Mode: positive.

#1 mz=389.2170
strong (>30%): 99.0445 [C5H7O2+] 227.1641 [C13H23O3+ (loss of C6H10O5)] 71.0499 [C4H7O+] 191.0822 85.0291 [C4H5O2+]
medium (5-30%): 209.1540 [C13H21O2+ (loss of C6H12O6)] 107.0860 [C8H11+] 95.0497 [C6H7O+] 121.1013 [C9H13+] 133.1011 [C10H13+]
Which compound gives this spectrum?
C19H33O8+; most likely C19H32O8 as [M+H]+. No structure assigned. Estimated probability 0.89. Energy setting: 27.5.

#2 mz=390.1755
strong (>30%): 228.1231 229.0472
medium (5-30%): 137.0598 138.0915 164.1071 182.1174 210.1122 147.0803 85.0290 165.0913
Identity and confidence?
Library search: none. No formula scored well. Mass differences fit C6H10O5 to 228.1231, C6H12O6 to 210.1122. Small ions: 165.0913 C10H13O2+, 164.1071 C10H14NO+, 147.0803 C10H11O+, 138.0915 C8H12NO+, 85.0290 C4H5O2+. Energy setting: 27.5.

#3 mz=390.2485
strong (>30%): 137.0961 [C9H13O+] 121.1014 [C9H13+] 193.1586 [C13H21O+ (loss of C6H15NO6)] 71.0499 [C4H7O+]
medium (5-30%): 137.0598 [C8H9O2+] 205.1223 [C13H17O2+ (loss of C6H19NO5)] 105.0701 [C8H9+] 173.0961 [C12H13O+]
weak (<5%): 81.0705 [C6H9+] 165.0911 [C10H13O2+]
Annotation?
Ion formula probably C19H36NO7+. Estimated probability 0.84. Energy setting: 27.5.
Possible structures for C19H32O7 [M+NH4]+ (probability): CC(=O)C=CC1C(C)CC(OC2OC(CO)C(O)C(O)C2O)CC1(C)C (0.20); CC1=CC(=O)CC(C)(C)C1CCC(C)OC1OC(CO)C(O)C(O)C1O (0.15); CC1CC(OC2OC(CO)C(O)C(O)C2O)CC(C)(C)C1C=CCC=O (0.08); 9-Hydroxy-7-megastigmen-3-one glucoside, CC(C=CC1C(C)CC(=O)CC1(C)C)OC1OC(CO)C(O)C(O)C1O (0.05); CC(=O)CCC1=C(C)CC(OC2OC(CO)C(O)C(O)C2O)CC1(C)C (0.03); not listed (0.49)

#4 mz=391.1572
strong (>30%): 391.1569 [precursor]
weak (<5%): 229.0685 [C8H14NaO6+ (loss of C7H14O4)] 259.1144 275.0739 [C9H16NaO8+ (loss of C6H12O2)] 149.0230 [C8H5O3+]
Annotation?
C15H28NaO10+; most likely C15H28O10 as [M+Na]+. No structure assigned. Estimated probability 0.80. Energy setting: 27.5.
Possible structures for C15H28O10 [M+Na]+ (probability): CC(C)COC1OC(COC2OCC(O)(CO)C2O)C(O)C(O)C1O (0.30); 2-Butanol O-[b-Apiofuranosyl-(1->6)-b-glucopyranoside], CCC(C)OC1OC(COC2OCC(O)(CO)C2O)C(O)C(O)C1O (0.09); CCCCOC1OC(COC2OCC(O)C(O)C2O)C(O)C(O)C1O (in silico) (0.04); CCCCOC1OC(COC2OCC(O)(CO)C2O)C(O)C(O)C1O (in silico) (0.03); CCCCOC1OC(COC2OC(CO)C(O)C2O)C(O)C(O)C1O (in silico) (0.03); not listed (0.51)

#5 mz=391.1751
strong (>30%): 159.0806 [C11H11O+] 81.0706 [C6H9+] 211.1119 [C15H15O+ (loss of C6H12O6)] 137.0598 [C8H9O2+] 95.0497 [C6H7O+] 301.1436 [C18H21O4+ (loss of C3H6O3)] 213.1274 [C15H17O+ (loss of C6H10O6)] 109.0652 [C7H9O+] 91.0548 [C7H7+] 331.1537 [C19H23O5+ (loss of C2H4O2)]
Identity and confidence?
C21H27O7+; most likely C21H26O7 as [M+H]+. No structure assigned. Estimated probability 0.84. Energy setting: 27.5.
Possible structures for C21H26O7 [M+H]+ (probability): CC(=O)OC1(C(C)=O)CCC2C3C4OC4C4=CC(=O)OCC4(C)C3OCC21C (0.15); not listed (0.85)

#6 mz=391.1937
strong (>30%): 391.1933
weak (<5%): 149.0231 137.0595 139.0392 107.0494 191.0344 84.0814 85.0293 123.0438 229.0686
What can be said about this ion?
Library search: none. No formula scored well. Small ions: 149.0231 C8H5O3+, 139.0392 C7H7O3+, 123.0438 C7H7O2+, 107.0494 C7H7O+, 84.0814 C5H10N+. Commonly read as 149.0231 (phthalate), 84.0814 (lysine or pipecolate immonium), though other structures fit. Energy setting: 27.5.

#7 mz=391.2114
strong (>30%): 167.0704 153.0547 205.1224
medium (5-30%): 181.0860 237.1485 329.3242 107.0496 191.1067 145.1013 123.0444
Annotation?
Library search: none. No formula scored well. Small ions: 153.0547 C8H9O3+, 145.1013 C11H13+, 123.0444 C7H7O2+, 107.0496 C7H7O+. Energy setting: 27.5.

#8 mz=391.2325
strong (>30%): 155.1066 [C9H15O2+] 161.0597 [C10H9O2+] 211.1692 [C13H23O2+ (loss of C6H12O6)] 119.0858 [C9H11+] 193.1587 [C13H21O+ (loss of C6H14O7)] 189.0910 [C12H13O2+] 95.0860 [C7H11+] 107.0860 [C8H11+] 133.1012 [C10H13+] 175.1482 [C13H19+]
What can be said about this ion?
C19H35O8+; most likely C19H34O8 as [M+H]+. No structure assigned. Estimated probability 0.85. Energy setting: 27.5.

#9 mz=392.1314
strong (>30%): 230.0787 [C11H13NNaO3+ (loss of C6H10O5)] 392.1310 [precursor]
medium (5-30%): 231.0820
What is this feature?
Ion formula probably C17H23NNaO8+. Estimated probability 0.53. Energy setting: 27.5.

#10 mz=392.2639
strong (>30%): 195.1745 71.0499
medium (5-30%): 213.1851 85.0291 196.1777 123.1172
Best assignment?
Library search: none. No formula scored well. Small ions: 123.1172 C9H15+, 85.0291 C4H5O2+. Energy setting: 27.5.

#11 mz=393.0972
strong (>30%): 83.0498 [C5H7O+] 55.0551 [C4H7+]
medium (5-30%): 311.0551 [C17H11O6+ (loss of C5H6O)] 393.0946 [precursor] 268.0369 283.0601 [C16H11O5+ (loss of C6H6O2)] 293.0445 [C17H9O5+ (loss of C5H8O2)]
What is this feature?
Ion formula probably C22H17O7+. Estimated probability 0.82. Energy setting: 27.5.

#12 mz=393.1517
strong (>30%): 216.0881 [C10H10N5O+ (loss of C6H11NO5)] 240.0880 300.1092 [C14H14N5O3+ (loss of C2H7NO3)]
medium (5-30%): 393.1514 [precursor] 225.0646 [C11H7N5O+•] 230.1036 246.0986 204.0881 [C9H10N5O+ (loss of C7H11NO5)] 217.0930
weak (<5%): 361.1260 [C15H17N6O5+ (loss of CH4O)]
Annotation?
[M+H]+ of C16H20N6O6; best candidate, uncertain: COC(=O)NC(C(=O)OC)C(O)Cc1c(C)nc2n(C)c3nc[nH]c3c(=O)n12. Likely class: Carboxylic acids and derivatives. Estimated probability 0.66. Energy setting: 27.5.
Possible structures for C16H20N6O6 [M+H]+ (probability): COC(=O)NC(C(=O)OC)C(O)Cc1c(C)nc2n(C)c3nc[nH]c3c(=O)n12 (0.66); COC(=O)NC(CC(O)c1c(C)nc2n(C)c3nc[nH]c3c(=O)n12)C(=O)OC (in silico) (0.03); not listed (0.31)

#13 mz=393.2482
strong (>30%): 231.1022 107.0497 [C7H7O+] 177.1642 [C13H21+] 121.1018 [C9H13+] 177.0912 [C11H13O2+] 195.1758 107.0861 [C8H11+] 85.0292 [C4H5O2+] 105.0704 [C8H9+]
medium (5-30%): 69.0344 [C4H5O+]
What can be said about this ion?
C19H37O8+; most likely C19H36O8 as [M+H]+. No structure assigned. Estimated probability 0.98. Energy setting: 27.5.

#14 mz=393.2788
strong (>30%): 93.0704 [C7H9+] 105.0703 [C8H9+] 119.0858 [C9H11+] 95.0861 [C7H11+] 145.1012 [C11H13+] 81.0706 [C6H9+] 107.0860 [C8H11+] 393.2815 [precursor] 133.1013 [C10H13+] 157.1013 [C12H13+]
Best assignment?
C27H37O2+; most likely C27H36O2 as [M+H]+. No structure assigned. Likely class: Prenol lipids. Estimated probability 0.74. Energy setting: 27.5.
Possible structures for C27H36O2 [M+H]+ (probability): 3-hydroxy-10'-apo-alpha-carotenal, CC(C=CC=O)=CC=CC=C(C)C=CC=C(C)C=CC1C(C)=CC(O)CC1(C)C (0.37); not listed (0.63)

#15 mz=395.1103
strong (>30%): 395.1106 [precursor]
medium (5-30%): 135.0805 [C9H11O+] 85.0292 [C4H5O2+] 216.0883 123.0444 [C7H7O2+] 147.0443 [C9H7O2+] 91.0547 [C7H7+] 107.0857 [C8H11+] 88.9335 152.0420
Annotation?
Ion formula probably C20H20NaO7+. Estimated probability 0.65. Energy setting: 27.5.

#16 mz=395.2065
strong (>30%): 233.1536 [C15H21O2+ (loss of C6H10O5)] 119.0858 [C9H11+] 85.0291 [C4H5O2+]
medium (5-30%): 134.1093 [C10H14+•] 69.0343 [C4H5O+] 105.0703 [C8H9+] 93.0704 [C7H9+] 133.1013 [C10H13+] 121.1014 [C9H13+] 81.0706 [C6H9+]
What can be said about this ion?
C21H31O7+; most likely C21H30O7 as [M+H]+. No structure assigned. Estimated probability 0.85. Energy setting: 27.5.

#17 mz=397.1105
strong (>30%): 397.1103 [precursor]
medium (5-30%): 367.0997 [C15H20NaO9+ (loss of CH2O)]
weak (<5%): 235.0577 [C10H12NaO5+ (loss of C6H10O5)] 185.0413 203.0530 [C6H12NaO6+ (loss of C10H10O4)] 85.0291 [C4H5O2+]
What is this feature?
C16H22NaO10+; most likely C16H22O10 as [M+Na]+. No structure assigned. Estimated probability 0.72. Energy setting: 27.5.

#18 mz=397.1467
strong (>30%): 397.1467 [precursor]
weak (<5%): 201.1127 [C10H17O4+ (loss of C7H9NaO5)] 100.1124 235.0943 [C11H16NaO4+ (loss of C6H10O5)] 107.0861 [C8H11+] 85.0289 [C4H5O2+] 109.1013 [C8H13+] 123.0442 [C7H7O2+] 135.0801 [C9H11O+] 136.0833
Identity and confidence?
Ion formula probably C17H26NaO9+. Estimated probability 0.63. Energy setting: 27.5.

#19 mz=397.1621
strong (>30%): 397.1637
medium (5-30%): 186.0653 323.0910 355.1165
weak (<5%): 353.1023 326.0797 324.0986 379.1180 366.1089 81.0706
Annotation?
C21H26NaO6+; most likely C21H26O6 as [M+Na]+. No structure assigned. Energy setting: 27.5.

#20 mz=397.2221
strong (>30%): 137.0598 [C8H9O2+] 273.1129
medium (5-30%): 213.0912 [C14H13O2+ (loss of C7H20O5)] 235.1691 [C15H23O2+ (loss of C6H10O5)] 105.0704 [C8H9+] 119.0859 [C9H11+] 91.0546 [C7H7+] 243.1017 69.0414 157.1016 [C12H13+]
What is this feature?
Ion formula probably C21H33O7+. Estimated probability 0.83. Energy setting: 27.5.

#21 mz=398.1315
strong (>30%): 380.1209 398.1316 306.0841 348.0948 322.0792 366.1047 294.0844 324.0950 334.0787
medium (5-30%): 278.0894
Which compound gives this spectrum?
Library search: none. No formula scored well. Mass differences fit H2O to 380.1209, CH4O to 366.1047. Energy setting: 27.5.

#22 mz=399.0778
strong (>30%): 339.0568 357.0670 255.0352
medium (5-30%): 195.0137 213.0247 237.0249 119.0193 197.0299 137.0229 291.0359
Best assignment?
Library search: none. Formula candidates: C13H19O14+ (75% of fragment height). Mass differences fit C2H2O to 357.0670, C2H4O2 to 339.0568, C6H10O5 to 237.0249. Energy setting: 27.5.

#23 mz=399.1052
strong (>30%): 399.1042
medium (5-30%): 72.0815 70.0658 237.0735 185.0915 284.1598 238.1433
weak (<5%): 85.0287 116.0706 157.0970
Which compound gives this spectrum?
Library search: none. No formula scored well. Small ions: 157.0970 C7H13N2O2+, 116.0706 C5H10NO2+, 85.0287 C4H5O2+. Energy setting: 27.5.

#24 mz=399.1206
strong (>30%): 219.1745 137.0596 [C8H9O2+]
medium (5-30%): 107.0859 [C8H11+] 119.0857 [C9H11+] 121.1015 [C9H13+] 93.0702 [C7H9+] 105.0705 [C8H9+] 163.1116 [C11H15O+] 81.0705 [C6H9+] 159.1168 [C12H15+]
Best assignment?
Ion formula probably C20H24KO6+. Estimated probability 0.87. Energy setting: 27.5.

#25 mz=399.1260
strong (>30%): 399.1259 [precursor]
weak (<5%): 136.0618 [C5H6N5+] 237.0741 [C8H9N6O3+ (loss of C6H10O5)] 97.0289 [C5H5O2+] 250.0935
What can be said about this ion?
Ion formula probably C14H19N6O8+. Estimated probability 0.66. Energy setting: 27.5.

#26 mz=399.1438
strong (>30%): 399.1431 [precursor]
medium (5-30%): 254.0937 [C16H14O3+•] 369.1326 339.1226 [C20H19O5+ (loss of C2H4O2)] 279.0651 [C17H11O4+ (loss of C5H12O3)] 239.0703 [C15H11O3+ (loss of C7H12O4)] 371.1487 [C21H23O6+ (loss of CO)] 279.1010 307.0960 311.1277 [C19H19O4+ (loss of C3H4O3)]
Best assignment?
C22H23O7+; most likely C22H22O7 as [M+H]+. No structure assigned. Estimated probability 0.79. Energy setting: 27.5.

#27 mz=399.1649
strong (>30%): 131.0493 [C9H7O+] 163.0754 [C10H11O2+] 103.0547 [C8H7+]
medium (5-30%): 85.0291 [C4H5O2+] 148.0519 [C9H8O2+•] 69.0343 [C4H5O+] 97.0289 [C5H5O2+] 57.0344 [C3H5O+] 127.0392 [C6H7O3+] 81.0342 [C5H5O+]
Annotation?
Tentatively COc1cc(C=CCO)ccc1OC(CO)COC1OC(CO)C(O)C(O)C1O or a related isomer (C19H28O10, [M+H-H2O]+). Estimated probability 0.50. Energy setting: 27.5.
Possible structures for C19H28O10 [M+H-H2O]+ (probability): COc1cc(C=CCO)ccc1OC(CO)COC1OC(CO)C(O)C(O)C1O (0.14); COc1cc(C=CCOC(CO)COC2OC(CO)C(O)C(O)C2O)ccc1O (0.04); not listed (0.82)

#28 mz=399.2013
strong (>30%): 219.1380 [C14H19O2+ (loss of C6H12O6)] 105.0704 [C8H9+] 309.1841 131.0859 [C10H11+] 173.1326 [C13H17+] 119.0857 [C9H11+] 91.0548 [C7H7+] 81.0706 [C6H9+] 313.0346 355.0815
Best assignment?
Ion formula probably C20H31O8+. Estimated probability 0.82. Energy setting: 27.5.

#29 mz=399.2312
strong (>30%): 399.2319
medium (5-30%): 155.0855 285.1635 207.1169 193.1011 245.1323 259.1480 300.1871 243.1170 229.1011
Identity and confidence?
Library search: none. Formula candidates: C20H35N2O4S+ (100% of fragment height). If right, neutral C20H34N2O4S, [M+H]+. If C20H35N2O4S+: assigned ions: 285.1635 C14H25N2O2S+, 259.1480 C12H23N2O2S+, 245.1323 C11H21N2O2S+, 243.1170 C11H19N2O2S+, 229.1011 C10H17N2O2S+, 155.0855 C12H11+. Energy setting: 27.5.

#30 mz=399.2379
strong (>30%): 219.1745 [C15H23O+ (loss of C6H12O6)] 81.0706 [C6H9+] 93.0705 [C7H9+] 105.0703 [C8H9+] 204.0757 107.0859 [C8H11+] 145.1014 [C11H13+] 121.1014 [C9H13+] 67.0552 [C5H7+] 119.0859 [C9H11+]
Identity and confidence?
C21H35O7+; most likely C21H34O7 as [M+H]+. No structure assigned. Estimated probability 0.73. Energy setting: 27.5.

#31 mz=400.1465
strong (>30%): 136.0619 [C5H6N5+]
medium (5-30%): 268.1040 [C10H14N5O4+ (loss of C5H8O4)]
Identity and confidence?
Tentatively Nc1ncnc2c1ncn2C1OC(COC2OC(CO)C(O)C2O)C(O)C1O or a related isomer (C15H21N5O8, [M+H]+). Likely class: Purine nucleosides. Estimated probability 0.51. Energy setting: 27.5.
Possible structures for C15H21N5O8 [M+H]+ (probability): Nc1ncnc2c1ncn2C1OC(COC2OC(CO)C(O)C2O)C(O)C1O (0.34); Nc1ncnc2c1ncn2C1OC(CO)C(OC2OC(CO)C(O)C2O)C1O (0.18); Nc1ncnc2c1ncn2C1OC(CO)C(O)C1OC1OC(CO)C(O)C1O (0.11); Nc1ncnc2c1ncn2C1OC(COC2OCC(O)C(O)C2O)C(O)C1O (0.04); OCC1OC(Nc2ncnc3c2ncn3C2OC(CO)C(O)C2O)C(O)C1O (0.04); not listed (0.29)

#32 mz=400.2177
strong (>30%): 85.0291 [C4H5O2+] 131.0493 [C9H7O+] 71.0500 [C4H7O+] 132.0527 129.0548 [C6H9O3+] 103.0547 [C8H7+]
medium (5-30%): 163.0754 [C10H11O2+] 239.0890 164.0792 104.0579
Best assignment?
Ion formula probably C16H34NO10+. Estimated probability 0.60. Energy setting: 27.5.

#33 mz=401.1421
strong (>30%): 239.0891 [C10H16NaO5+ (loss of C6H10O5)]
medium (5-30%): 401.1409 [precursor]
weak (<5%): 240.0926
What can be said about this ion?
Ion formula probably C16H26NaO10+. Estimated probability 0.81. Energy setting: 27.5.

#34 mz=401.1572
strong (>30%): 401.1571 [precursor]
weak (<5%): 204.0756 [C10H13NaO3+•] 189.0532 [C9H10NaO3+] 123.0443 [C7H7O2+]
What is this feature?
C20H26NaO7+; most likely C20H26O7 as [M+Na]+. No structure assigned. Estimated probability 0.79. Energy setting: 27.5.
Possible structures for C20H26O7 [M+Na]+ (probability): CCc1cc(OC)c(OC(CO)C(O)c2ccc(OC)c(O)c2)c(OC)c1 (in silico) (0.10); 4,7,9,9'-Tetrahydroxy-3,3'-dimethoxy-8-O-4'-neolignan, COc1cc(C(O)C(CO)Oc2ccc(CCCO)cc2OC)ccc1O (0.09); not listed (0.81)

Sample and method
Study organism: Schisandra chinensis
Instrument: Q Exactive
Project: Reference metabolome of Schisandra chinensis, several tissues, redundant spectra removed
